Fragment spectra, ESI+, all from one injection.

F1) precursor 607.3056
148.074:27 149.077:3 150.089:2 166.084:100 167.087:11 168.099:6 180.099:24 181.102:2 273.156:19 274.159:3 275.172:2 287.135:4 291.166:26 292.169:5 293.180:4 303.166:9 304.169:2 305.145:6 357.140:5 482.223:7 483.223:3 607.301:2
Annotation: Ion C33H43N4O7+, likely [M+H]+ of C33H42N4O7; structure open. Likely class: Tetrapyrroles and derivatives. Confidence 0.72. Elutes at 4.9 min.
Annotated peaks: 482.223 C26H32N3O6+

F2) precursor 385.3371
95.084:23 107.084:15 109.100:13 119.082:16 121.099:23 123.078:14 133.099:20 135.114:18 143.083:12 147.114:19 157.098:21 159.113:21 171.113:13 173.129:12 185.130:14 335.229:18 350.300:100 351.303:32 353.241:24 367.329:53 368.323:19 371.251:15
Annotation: Ion C22H45N2O3+, likely [M+H]+ of C22H44N2O3; structure open. A better scan would help confirm this. Confidence 0.78. Elutes at 5.3 min.
Annotated peaks: 367.329 C22H43N2O2+ (loss of H2O); 350.300 C22H40NO2+ (loss of H2O + NH3); 173.129 C8H17N2O2+; 171.113 C8H15N2O2+; 159.113 C7H15N2O2+; 147.114 C6H15N2O2+; 143.083 C11H11+; 135.114 C10H15+; 133.099 C10H13+; 123.078 C8H11O+; 121.099 C9H13+; 119.082 C4H11N2O2+; 109.100 C8H13+; 107.084 C8H11+; 95.084 C7H11+

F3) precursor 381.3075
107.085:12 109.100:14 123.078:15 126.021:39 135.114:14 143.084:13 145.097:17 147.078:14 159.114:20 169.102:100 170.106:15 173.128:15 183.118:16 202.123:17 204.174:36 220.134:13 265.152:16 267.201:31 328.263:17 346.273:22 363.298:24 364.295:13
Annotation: Ion C22H41N2O3+, likely [M+H]+ of C22H40N2O3; structure open. A better scan would help confirm this. Confidence 0.81. Elutes at 4.6 min.
Annotated peaks: 363.298 C22H39N2O2+ (loss of H2O); 346.273 C22H36NO2+ (loss of H2O + NH3); 328.263 C22H34NO+ (loss of 2 H2O + NH3); 204.174 C14H22N+; 202.123 C13H16NO+; 183.118 C14H15+; 173.128 C8H17N2O2+; 169.102 C13H13+; 159.114 C12H15+; 145.097 C6H13N2O2+; 143.084 C11H11+; 135.114 C10H15+; 123.078 C8H11O+; 109.100 C8H13+; 107.085 C8H11+

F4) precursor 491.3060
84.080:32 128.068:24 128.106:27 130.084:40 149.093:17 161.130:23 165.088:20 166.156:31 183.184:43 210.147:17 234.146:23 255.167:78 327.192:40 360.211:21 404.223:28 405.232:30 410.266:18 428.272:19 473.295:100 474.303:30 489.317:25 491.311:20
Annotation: Ion C27H43N2O6+, likely [M+H]+ of C27H42N2O6; structure open. Confidence 0.72. Elutes at 5.0 min.
Annotated peaks: 491.311 C27H43N2O6+ (precursor); 473.295 C27H41N2O5+ (loss of H2O); 428.272 C26H38NO4+ (loss of CH5NO2); 410.266 C26H36NO3+ (loss of CH7NO3); 405.232 C22H33N2O5+ (loss of C5H10O); 360.211 C21H30NO4+; 255.167 C13H23N2O3+; 234.146 C14H20NO2+; 210.147 C12H20NO2+; 183.184 C11H23N2+; 165.088 C10H13O2+; 161.130 C12H17+; 149.093 C5H13N2O3+; 128.106 C7H14NO+; 128.068 C6H10NO2+; 84.080 C5H10N+

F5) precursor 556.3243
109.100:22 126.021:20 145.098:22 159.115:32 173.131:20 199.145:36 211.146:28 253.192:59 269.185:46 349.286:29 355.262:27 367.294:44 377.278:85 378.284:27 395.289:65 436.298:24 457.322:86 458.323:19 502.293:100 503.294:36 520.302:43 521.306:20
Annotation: Ion C29H50NO7S+, likely [M+H]+ of C29H49NO7S; structure open. Likely class: Steroids and steroid derivatives. Confidence 0.80. Elutes at 4.8 min.
Annotated peaks: 520.302 C29H46NO5S+ (loss of 2 H2O); 502.293 C29H44NO4S+ (loss of 3 H2O); 395.289 C27H39O2+; 377.278 C27H37O+; 367.294 C26H39O+; 349.286 C26H37+; 253.192 C19H25+; 211.146 C16H19+; 199.145 C15H19+; 173.131 C13H17+; 159.115 C12H15+; 126.021 C2H8NO3S+; 109.100 C8H13+

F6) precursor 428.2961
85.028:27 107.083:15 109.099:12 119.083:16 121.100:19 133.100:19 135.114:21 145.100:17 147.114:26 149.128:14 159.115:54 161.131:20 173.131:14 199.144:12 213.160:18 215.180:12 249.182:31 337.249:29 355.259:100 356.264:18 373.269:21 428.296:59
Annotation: Composition C23H42NO6+; not identified further. Likely class: Fatty Acyls. A better scan would help confirm this. Confidence 0.97. Elutes at 5.1 min.
Annotated peaks: 428.296 C23H42NO6+ (precursor); 249.182 C16H25O2+; 215.180 C16H23+; 213.160 C16H21+; 173.131 C13H17+; 161.131 C12H17+; 159.115 C12H15+; 145.100 C11H13+; 133.100 C10H13+; 121.100 C9H13+; 85.028 C4H5O2+

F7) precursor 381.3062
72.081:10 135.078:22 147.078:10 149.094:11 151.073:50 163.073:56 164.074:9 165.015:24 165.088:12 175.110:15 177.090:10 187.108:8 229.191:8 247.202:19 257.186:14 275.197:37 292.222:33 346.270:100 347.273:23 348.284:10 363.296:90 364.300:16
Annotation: Composition C22H41N2O3+; not identified further. A better scan would help confirm this. Confidence 0.90. Elutes at 5.2 min.
Annotated peaks: 363.296 C22H39N2O2+ (loss of H2O); 346.270 C22H36NO2+ (loss of H2O + NH3); 292.222 C18H30NO2+ (loss of C4H11NO); 257.186 C13H25N2O3+; 229.191 C12H25N2O2+; 187.108 C8H15N2O3+; 177.090 C11H13O2+; 175.110 C12H15O+; 165.088 C10H13O2+; 163.073 C10H11O2+; 151.073 C9H11O2+; 149.094 C10H13O+; 147.078 C10H11O+; 135.078 C9H11O+; 72.081 C4H10N+

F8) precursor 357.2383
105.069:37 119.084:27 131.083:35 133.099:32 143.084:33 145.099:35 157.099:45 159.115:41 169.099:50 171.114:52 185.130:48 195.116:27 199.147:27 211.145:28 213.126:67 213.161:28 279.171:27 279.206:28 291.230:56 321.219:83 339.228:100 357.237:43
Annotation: Best ion formula, uncertain: C23H33O3+. Confidence 0.66. Elutes at 4.7 min.
Annotated peaks: 357.237 C23H33O3+ (precursor); 339.228 C23H31O2+ (loss of H2O); 321.219 C23H29O+ (loss of 2 H2O); 291.230 C19H31O2+ (loss of C4H2O); 279.171 C20H23O+ (loss of C3H10O2); 213.161 C16H21+; 213.126 C15H17O+; 211.145 C16H19+; 199.147 C15H19+; 195.116 C15H15+; 185.130 C14H17+; 171.114 C13H15+; 169.099 C13H13+; 159.115 C12H15+; 157.099 C12H13+; 145.099 C11H13+; 143.084 C11H11+; 133.099 C10H13+; 119.084 C9H11+; 105.069 C8H9+

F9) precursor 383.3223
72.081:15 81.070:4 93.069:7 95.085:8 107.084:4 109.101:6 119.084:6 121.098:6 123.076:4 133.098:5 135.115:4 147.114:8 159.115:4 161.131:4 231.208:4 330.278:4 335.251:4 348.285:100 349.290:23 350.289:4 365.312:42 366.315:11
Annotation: Ion C22H43N2O3+, likely [M+H]+ of C22H42N2O3; structure open. Confidence 0.85. Elutes at 5.0 min.
Annotated peaks: 365.312 C22H41N2O2+ (loss of H2O); 348.285 C22H38NO2+ (loss of H2O + NH3); 330.278 C22H36NO+ (loss of 2 H2O + NH3); 231.208 C12H27N2O2+; 161.131 C12H17+; 135.115 C10H15+; 133.098 C5H13N2O2+; 121.098 C4H13N2O2+; 119.084 C9H11+; 109.101 C8H13+; 95.085 C7H11+; 93.069 C7H9+; 81.070 C6H9+; 72.081 C4H10N+

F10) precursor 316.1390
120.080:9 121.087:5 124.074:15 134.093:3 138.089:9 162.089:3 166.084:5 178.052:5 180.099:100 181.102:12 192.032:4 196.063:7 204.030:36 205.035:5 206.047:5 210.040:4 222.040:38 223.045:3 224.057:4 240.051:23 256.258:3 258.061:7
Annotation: Reads as calcium adduct ion (CaC13H26NO5+). Confidence 0.51. Elutes at 5.4 min.

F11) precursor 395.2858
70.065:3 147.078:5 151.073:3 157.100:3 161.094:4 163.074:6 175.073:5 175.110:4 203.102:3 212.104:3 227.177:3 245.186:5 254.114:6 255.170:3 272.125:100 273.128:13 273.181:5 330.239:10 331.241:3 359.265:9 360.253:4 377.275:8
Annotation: Best ion formula, uncertain: C22H39N2O4+. A better scan would help confirm this. Some main peaks are unassigned, so the spectrum may be mixed. Elutes at 4.8 min.

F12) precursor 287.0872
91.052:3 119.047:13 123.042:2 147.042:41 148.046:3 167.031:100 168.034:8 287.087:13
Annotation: Tentatively Sakuranetin, COc1cc(O)c2c(c1)OC(c1ccc(O)cc1)CC2=O or a related isomer (C16H14O5, [M+H]+). Confidence 0.64. Elutes at 5.3 min.
Annotated peaks: 287.087 C16H15O5+ (precursor); 167.031 C8H7O4+; 147.042 C9H7O2+; 119.047 C8H7O+

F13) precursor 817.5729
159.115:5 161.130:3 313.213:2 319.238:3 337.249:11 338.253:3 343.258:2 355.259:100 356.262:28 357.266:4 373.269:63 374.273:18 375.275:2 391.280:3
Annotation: Best ion formula, uncertain: C48H81O10+. Confidence 0.72. Elutes at 4.9 min.
Annotated peaks: 373.269 C24H37O3+; 355.259 C24H35O2+; 337.249 C24H33O+; 159.115 C12H15+
Possible structures for C24H40O5 [2M+H]+ (probability): cholic acid, CC(CCC(=O)O)C1CCC2C3C(O)CC4CC(O)CCC4(C)C3CC(O)C12C 30%; something else 70%

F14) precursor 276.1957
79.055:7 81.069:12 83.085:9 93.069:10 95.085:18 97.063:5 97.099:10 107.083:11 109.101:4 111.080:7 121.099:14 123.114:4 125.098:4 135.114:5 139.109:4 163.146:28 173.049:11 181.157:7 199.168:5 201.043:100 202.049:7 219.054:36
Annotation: Low-mass fragments fit 97.099 C7H13+, 83.085 C6H11+, 79.055 C6H7+. Elutes at 5.2 min.

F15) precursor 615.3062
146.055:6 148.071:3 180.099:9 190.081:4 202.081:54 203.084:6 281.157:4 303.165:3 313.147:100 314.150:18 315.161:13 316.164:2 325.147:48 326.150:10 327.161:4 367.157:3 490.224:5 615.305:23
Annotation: [M+Na]+ of C33H44N4O6; best candidate, uncertain: Urobilinogen, CCC1=C(C)C(Cc2[nH]c(Cc3[nH]c(CC4NC(=O)C(C)=C4CC)c(C)c3CCC(=O)O)c(CCC(=O)O)c2C)NC1=O. Likely class: Tetrapyrroles and derivatives. Confidence 0.57. Elutes at 5.4 min.
Possible structures for C33H44N4O6 [M+Na]+ (probability): Urobilinogen, CCC1=C(C)C(Cc2[nH]c(Cc3[nH]c(CC4NC(=O)C(C)=C4CC)c(C)c3CCC(=O)O)c(CCC(=O)O)c2C)NC1=O 57%; CCC1=C(C)C(Cc2[nH]c(Cc3[nH]c(CC4NC(=O)C(CC)=C4C)c(C)c3CCC(=O)O)c(CCC(=O)O)c2C)NC1=O 16%; something else 27%

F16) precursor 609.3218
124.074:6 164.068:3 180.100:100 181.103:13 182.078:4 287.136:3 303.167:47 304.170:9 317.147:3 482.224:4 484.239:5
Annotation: Ion C33H45N4O7+, likely [M+H]+ of C33H44N4O7; structure open. Likely class: Tetrapyrroles and derivatives. Confidence 0.87. Elutes at 4.6 min.
Annotated peaks: 484.239 C26H34N3O6+; 124.074 C7H10NO+
Possible structures for C33H44N4O7 [M+H]+ (probability): CCC1=C(C)C(Cc2[nH]c(Cc3[nH]c(CC4NC(=O)C(C)=C4CCO)c(C)c3CCC(=O)O)c(CCC(=O)O)c2C)NC1=O 30%; CC=C1C(=O)NC(Cc2[nH]c(Cc3[nH]c(=CC4NC(=O)C(C)C4CC)c(=CO)c3CCC(=O)O)c(CCC(=O)O)c2C)C1C 4%; CCC1C(=O)NC(Cc2[nH]c(Cc3[nH]c(C=C4NC(=O)C(C)C4CC)c(C)c3CCC(=O)O)c(CCC(=O)O)c2C)C1=CO 4%; something else 62%

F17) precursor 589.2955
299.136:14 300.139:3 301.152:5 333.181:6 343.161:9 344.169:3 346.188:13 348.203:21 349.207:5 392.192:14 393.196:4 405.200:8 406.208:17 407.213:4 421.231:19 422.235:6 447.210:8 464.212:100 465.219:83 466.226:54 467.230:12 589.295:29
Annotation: Ion C33H41N4O6+, likely [M+H]+ of C33H40N4O6; structure open. Likely class: Tetrapyrroles and derivatives. Confidence 0.87. Elutes at 4.7 min.
Annotated peaks: 589.295 C33H41N4O6+ (precursor); 466.226 C26H32N3O5+; 465.219 C30H29N2O3+; 464.212 C26H30N3O5+; 447.210 C28H31O5+; 348.203 C22H26N3O+; 346.188 C22H24N3O+
Possible structures for C33H40N4O6 [M+H]+ (probability): CC=C1C(=CC2=NC(=Cc3[nH]c(CC4NC(=O)C(CC)=C4C)c(C)c3CCC(=O)O)C(CCC(=O)O)=C2C)NC(=O)C1C (in silico) 13%; something else 87%

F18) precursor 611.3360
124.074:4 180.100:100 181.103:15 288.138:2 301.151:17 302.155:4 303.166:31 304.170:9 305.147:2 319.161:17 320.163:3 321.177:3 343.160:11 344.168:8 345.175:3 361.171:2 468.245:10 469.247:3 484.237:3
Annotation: Ion C33H47N4O7+, likely [M+H]+ of C33H46N4O7; structure open. Likely class: Tetrapyrroles and derivatives. Confidence 0.81. Elutes at 4.8 min.
Annotated peaks: 468.245 C26H34N3O5+; 344.168 C16H26NO7+; 124.074 C7H10NO+

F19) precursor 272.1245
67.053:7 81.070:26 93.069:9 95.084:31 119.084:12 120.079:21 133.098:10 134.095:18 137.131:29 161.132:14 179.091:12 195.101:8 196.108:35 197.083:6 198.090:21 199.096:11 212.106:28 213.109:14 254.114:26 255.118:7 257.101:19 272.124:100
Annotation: Ion C16H18NO3+, likely [M+H]+ of C16H17NO3; structure open. A better scan would help confirm this. Confidence 0.83. Elutes at 4.9 min.
Annotated peaks: 272.124 C16H18NO3+ (precursor); 254.114 C16H16NO2+ (loss of H2O); 212.106 C14H14NO+ (loss of C2H4O2); 198.090 C13H12NO+ (loss of C3H6O2); 195.101 C11H15O3+ (loss of C5H3N); 134.095 C9H12N+; 120.079 C8H10N+; 119.084 C9H11+; 95.084 C7H11+; 93.069 C7H9+; 81.070 C6H9+; 67.053 C5H7+

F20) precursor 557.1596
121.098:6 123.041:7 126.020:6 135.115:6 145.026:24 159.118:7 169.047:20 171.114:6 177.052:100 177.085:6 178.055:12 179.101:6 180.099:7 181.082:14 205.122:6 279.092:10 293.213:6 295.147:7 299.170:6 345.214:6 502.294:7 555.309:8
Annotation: Best ion formula, uncertain: C26H30NaO12+. Confidence 0.52. Elutes at 5.2 min.
Annotated peaks: 205.122 C13H17O2+; 181.082 C8H14NaO3+; 177.052 C8H10NaO3+; 159.118 C12H15+; 123.041 C5H8NaO2+

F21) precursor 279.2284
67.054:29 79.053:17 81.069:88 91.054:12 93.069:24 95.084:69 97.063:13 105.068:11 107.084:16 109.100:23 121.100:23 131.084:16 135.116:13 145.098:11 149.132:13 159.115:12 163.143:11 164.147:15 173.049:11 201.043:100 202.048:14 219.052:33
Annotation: Composition C18H31O2+; not identified further. Likely class: Fatty Acyls. A better scan would help confirm this. Confidence 0.95. Elutes at 5.1 min.
Annotated peaks: 149.132 C11H17+; 135.116 C10H15+; 131.084 C10H11+; 121.100 C9H13+; 109.100 C8H13+; 107.084 C8H11+; 105.068 C8H9+; 97.063 C6H9O+; 95.084 C7H11+; 93.069 C7H9+; 91.054 C7H7+; 81.069 C6H9+; 79.053 C6H7+; 67.054 C5H7+

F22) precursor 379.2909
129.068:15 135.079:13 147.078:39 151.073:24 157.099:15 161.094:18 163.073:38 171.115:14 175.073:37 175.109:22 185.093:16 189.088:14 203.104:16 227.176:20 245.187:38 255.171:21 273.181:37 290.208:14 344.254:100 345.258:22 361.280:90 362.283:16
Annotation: Ion C22H39N2O3+, likely [M+H]+ of C22H38N2O3; structure open. Confidence 0.83. Elutes at 4.9 min.
Annotated peaks: 361.280 C22H37N2O2+ (loss of H2O); 344.254 C22H34NO2+ (loss of H2O + NH3); 290.208 C18H28NO2+ (loss of C4H11NO); 255.171 C13H23N2O3+; 227.176 C12H23N2O2+; 203.104 C13H15O2+; 189.088 C12H13O2+; 185.093 C13H13O+; 175.073 C11H11O2+; 171.115 C13H15+; 163.073 C10H11O2+; 161.094 C11H13O+; 157.099 C12H13+; 151.073 C9H11O2+; 147.078 C10H11O+; 135.079 C9H11O+; 129.068 C10H9+

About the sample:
Organism: Mus musculus
Acquired on: maXis
Preparation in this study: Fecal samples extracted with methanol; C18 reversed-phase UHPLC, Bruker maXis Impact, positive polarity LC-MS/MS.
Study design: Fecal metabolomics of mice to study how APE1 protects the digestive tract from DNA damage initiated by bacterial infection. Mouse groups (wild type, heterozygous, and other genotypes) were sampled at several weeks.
Sample metadata: extract: methanol; method: C18 RP-UHPLC, positive mode, maXis Impact; material: feces
Project: SEED Mouse Fecal
Repository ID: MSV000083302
